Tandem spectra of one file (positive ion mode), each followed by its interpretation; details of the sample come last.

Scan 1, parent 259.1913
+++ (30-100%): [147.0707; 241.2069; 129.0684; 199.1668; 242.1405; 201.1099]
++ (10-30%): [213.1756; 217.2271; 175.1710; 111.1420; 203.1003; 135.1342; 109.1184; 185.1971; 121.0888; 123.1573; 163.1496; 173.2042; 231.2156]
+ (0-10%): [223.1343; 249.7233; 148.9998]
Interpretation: Tentative composition C14H27O4+. A better scan would help confirm this. Much of the strong signal is not assigned to this ion. Observed at 734 s.

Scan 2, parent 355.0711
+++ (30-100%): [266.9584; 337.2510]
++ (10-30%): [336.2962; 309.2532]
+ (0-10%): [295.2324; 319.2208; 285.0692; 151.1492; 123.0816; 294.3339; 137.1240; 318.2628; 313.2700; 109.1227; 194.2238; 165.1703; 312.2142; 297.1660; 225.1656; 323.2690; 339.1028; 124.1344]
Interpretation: Likely siloxane background ion. A better scan would help confirm this. Observed at 738 s.

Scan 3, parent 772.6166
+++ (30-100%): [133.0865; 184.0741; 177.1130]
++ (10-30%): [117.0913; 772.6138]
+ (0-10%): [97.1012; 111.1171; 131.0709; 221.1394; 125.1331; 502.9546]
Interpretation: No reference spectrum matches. No formula scored well. Small ions: 133.0865 C6H13O3+, 117.0913 C6H13O2+, 111.1171 C8H15+, 97.1012 C7H13+. Observed at 732 s.

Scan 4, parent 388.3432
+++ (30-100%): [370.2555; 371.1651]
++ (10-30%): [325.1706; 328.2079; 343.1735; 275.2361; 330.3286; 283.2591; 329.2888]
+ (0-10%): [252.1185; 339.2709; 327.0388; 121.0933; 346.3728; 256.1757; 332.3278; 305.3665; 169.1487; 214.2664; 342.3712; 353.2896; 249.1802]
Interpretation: Tentative composition C22H46NO4+. A better scan would help confirm this. Much of the strong signal is not assigned to this ion. Observed at 736 s.

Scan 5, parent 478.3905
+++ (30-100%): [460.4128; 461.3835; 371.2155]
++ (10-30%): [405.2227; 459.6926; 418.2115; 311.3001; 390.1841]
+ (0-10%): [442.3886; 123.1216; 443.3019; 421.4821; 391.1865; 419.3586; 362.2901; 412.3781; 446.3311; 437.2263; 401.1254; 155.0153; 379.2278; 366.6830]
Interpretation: Tentative composition C29H52NO4+. Much of the strong signal is not assigned to this ion. Observed at 729 s.

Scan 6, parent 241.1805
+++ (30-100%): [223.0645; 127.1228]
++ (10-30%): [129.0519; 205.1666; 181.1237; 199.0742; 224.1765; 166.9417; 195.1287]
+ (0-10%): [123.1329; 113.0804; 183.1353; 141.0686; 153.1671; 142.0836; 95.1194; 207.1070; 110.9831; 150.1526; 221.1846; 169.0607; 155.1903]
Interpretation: Ion formula C14H25O3+; adduct and structure open. A better scan would help confirm this. Much of the strong signal is not assigned to this ion. Observed at 739 s.

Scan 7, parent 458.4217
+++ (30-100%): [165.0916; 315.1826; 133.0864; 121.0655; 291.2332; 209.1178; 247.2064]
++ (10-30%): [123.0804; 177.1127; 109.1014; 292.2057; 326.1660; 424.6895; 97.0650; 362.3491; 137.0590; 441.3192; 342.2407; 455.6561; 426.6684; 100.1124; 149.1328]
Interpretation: Tentative composition C27H56NO4+. A better scan would help confirm this. Observed at 737 s.
Peak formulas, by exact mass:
- 247.2064 C17H27O+
- 165.0916 C10H13O2+
- 149.1328 C11H17+
- 123.0804 C8H11O+
- 121.0655 C8H9O+
- 109.1014 C8H13+
- 97.0650 C6H9O+
Ranked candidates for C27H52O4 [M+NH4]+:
- 6-henicosan-11-yloxy-6-oxohexanoic acid, CCCCCCCCCCC(CCCCCCCCCC)OC(=O)CCCCC(=O)O: 0.07
- 6-henicosan-9-yloxy-6-oxohexanoic acid, CCCCCCCCCCCCC(CCCCCCCC)OC(=O)CCCCC(=O)O: 0.05
- 6-henicosan-10-yloxy-6-oxohexanoic acid, CCCCCCCCCCCC(CCCCCCCCC)OC(=O)CCCCC(=O)O: 0.04
- 6-(2-methylicosan-10-yloxy)-6-oxohexanoic acid, CCCCCCCCCCC(CCCCCCCC(C)C)OC(=O)CCCCC(=O)O: 0.03
- CCCCCCCCCCCCCCCC(=O)OC(CCCCCCC)CCC(=O)O (in silico): 0.03
- none of these: 0.78

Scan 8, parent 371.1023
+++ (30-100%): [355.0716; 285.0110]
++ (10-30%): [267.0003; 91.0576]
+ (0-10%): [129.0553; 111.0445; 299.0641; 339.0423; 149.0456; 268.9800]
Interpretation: Likely siloxane background ion. A better scan would help confirm this. Observed at 730 s.

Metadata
Sample origin: Homo sapiens
MS platform: LTQ Orbitrap Velos
Study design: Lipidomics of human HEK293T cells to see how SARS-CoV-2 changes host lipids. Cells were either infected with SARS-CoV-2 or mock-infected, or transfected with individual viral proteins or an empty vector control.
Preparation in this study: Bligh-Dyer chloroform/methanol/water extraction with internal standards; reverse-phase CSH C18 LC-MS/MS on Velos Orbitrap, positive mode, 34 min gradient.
Sample metadata: strain: HEK293T-ACE2; treatment: SARS-CoV-2 infection (USA-WA1/2020); material: cells; time: 24 h
Dataset: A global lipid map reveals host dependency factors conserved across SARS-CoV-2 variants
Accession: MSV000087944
